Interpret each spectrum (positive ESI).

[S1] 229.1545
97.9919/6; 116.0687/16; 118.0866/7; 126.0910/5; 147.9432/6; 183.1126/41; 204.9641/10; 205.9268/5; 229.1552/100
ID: Ion C11H21N2O3+, likely [M+H]+ of C11H20N2O3; structure open. Class: Carboxylic acids and derivatives. A better scan would help confirm this. Confidence 0.92. Observed at 50 s.
Fragment ions: 118.0866 C5H12NO2+; 126.0910 C7H12NO+; 183.1126 C9H15N2O2+; 229.1552 C11H21N2O3+ precursor

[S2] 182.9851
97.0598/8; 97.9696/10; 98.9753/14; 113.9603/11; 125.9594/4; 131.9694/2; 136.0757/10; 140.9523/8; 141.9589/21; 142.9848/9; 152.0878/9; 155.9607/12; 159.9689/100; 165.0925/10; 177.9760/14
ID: Likely inorganic or metal-containing ion. Confidence 0.80. Observed at 50 s.

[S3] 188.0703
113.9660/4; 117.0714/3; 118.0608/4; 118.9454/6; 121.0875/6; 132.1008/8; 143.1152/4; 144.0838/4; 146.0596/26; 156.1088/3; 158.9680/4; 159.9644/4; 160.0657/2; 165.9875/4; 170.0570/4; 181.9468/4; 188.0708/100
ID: The ion is C11H10NO2+. Observed at 51 s.

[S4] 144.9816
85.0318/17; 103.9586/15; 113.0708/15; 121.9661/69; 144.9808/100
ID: Tentative composition C2H7ClO3P+. Some main peaks are unassigned, so the spectrum may be mixed. Observed at 52 s.

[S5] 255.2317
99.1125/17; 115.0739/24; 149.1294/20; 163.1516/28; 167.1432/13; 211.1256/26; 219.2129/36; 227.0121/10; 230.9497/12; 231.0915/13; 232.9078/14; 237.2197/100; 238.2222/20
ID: Ion C16H31O2+, likely [M+H]+ of C16H30O2; structure open. Observed at 51 s.

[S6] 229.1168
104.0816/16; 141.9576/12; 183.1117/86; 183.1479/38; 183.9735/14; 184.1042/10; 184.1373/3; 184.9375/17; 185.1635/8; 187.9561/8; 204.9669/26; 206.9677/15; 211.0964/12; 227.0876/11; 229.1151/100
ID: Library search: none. No formula scored well. Precursor loses CH2O2 to 183.1117. Fragments with one fitting formula: 104.0816 C3H10N3O+. Observed at 51 s.

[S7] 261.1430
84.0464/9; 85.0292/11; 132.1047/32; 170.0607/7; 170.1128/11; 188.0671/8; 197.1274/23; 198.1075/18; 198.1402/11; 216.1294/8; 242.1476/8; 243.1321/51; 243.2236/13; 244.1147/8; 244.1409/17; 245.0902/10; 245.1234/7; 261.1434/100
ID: Ion C11H21N2O5+, likely [M+H]+ of C11H20N2O5; structure open. Observed at 51 s.

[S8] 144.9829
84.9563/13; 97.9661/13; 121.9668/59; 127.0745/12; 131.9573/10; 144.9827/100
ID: The ion is C5H2N2NaS+. Observed at 50 s.

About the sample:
Species: Homo sapiens
Instrument: maXis
Study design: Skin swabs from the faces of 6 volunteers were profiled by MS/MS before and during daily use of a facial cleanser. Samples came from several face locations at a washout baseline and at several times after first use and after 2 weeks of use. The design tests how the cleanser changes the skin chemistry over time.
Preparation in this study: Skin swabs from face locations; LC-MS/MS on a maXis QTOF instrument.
Sample: time: day 14, 88 hours after use; material: facial skin swab; treatment: Colgate facial cleanser
Dataset: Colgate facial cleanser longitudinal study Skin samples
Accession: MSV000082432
